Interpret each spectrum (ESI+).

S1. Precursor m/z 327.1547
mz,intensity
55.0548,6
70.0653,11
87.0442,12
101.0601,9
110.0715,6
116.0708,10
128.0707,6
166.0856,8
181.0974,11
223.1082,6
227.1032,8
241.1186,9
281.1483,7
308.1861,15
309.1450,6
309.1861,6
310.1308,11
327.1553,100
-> Best ion formula, uncertain: C15H23N2O6+. A better scan would help confirm this. Confidence 0.88. Eluted at 31 s.
Peak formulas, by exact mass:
- 55.0548: C4H7+
- 70.0653: C4H8N+
- 87.0442: C4H7O2+
- 101.0601: C5H9O2+
- 116.0708: C5H10NO2+
- 128.0707: C6H10NO2+ loss of C9H13NO4
- 166.0856: C9H12NO2+ loss of C6H11NO4
- 181.0974: C9H13N2O2+ loss of C6H10O4
- 223.1082: C11H15N2O3+ loss of C4H8O3
- 227.1032: C10H15N2O4+ loss of C5H8O2
- 241.1186: C11H17N2O4+ loss of C4H6O2
- 309.1450: C15H21N2O5+ loss of H2O
- 327.1553: precursor

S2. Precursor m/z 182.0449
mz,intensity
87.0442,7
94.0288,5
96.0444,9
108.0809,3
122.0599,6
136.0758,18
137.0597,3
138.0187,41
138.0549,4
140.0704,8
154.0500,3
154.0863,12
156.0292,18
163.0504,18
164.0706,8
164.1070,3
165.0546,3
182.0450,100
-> Best ion formula, uncertain: C8H8NO4+. Confidence 0.62. Eluted at 31 s.
Peak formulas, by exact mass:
- 94.0288: C5H4NO+ loss of C3H4O3
- 96.0444: C5H6NO+ loss of C3H2O3
- 138.0187: C6H4NO3+ loss of C2H4O
- 138.0549: C7H8NO2+ loss of CO2
- 154.0500: C7H8NO3+ loss of CO
- 156.0292: C6H6NO4+ loss of C2H2
- 182.0450: precursor

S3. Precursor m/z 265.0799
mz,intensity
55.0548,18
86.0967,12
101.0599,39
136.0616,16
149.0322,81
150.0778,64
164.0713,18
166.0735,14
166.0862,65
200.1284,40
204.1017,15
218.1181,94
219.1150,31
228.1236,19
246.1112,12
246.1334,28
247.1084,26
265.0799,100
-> The ion is C10H14N2NaO5+. A better scan would help confirm this. Eluted at 29 s.

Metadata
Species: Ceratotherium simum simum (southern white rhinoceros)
MS platform: Q Exactive
Setting: zoo
Sex: female
Extract: methanol-water (1:1)
Material: feces
Health: healthy
Latitude and longitude as deposited: 32.88 N, 117.23 W
Method: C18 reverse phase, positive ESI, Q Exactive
Title: SD Zoo - Rhino fecal samples 2019
Accession: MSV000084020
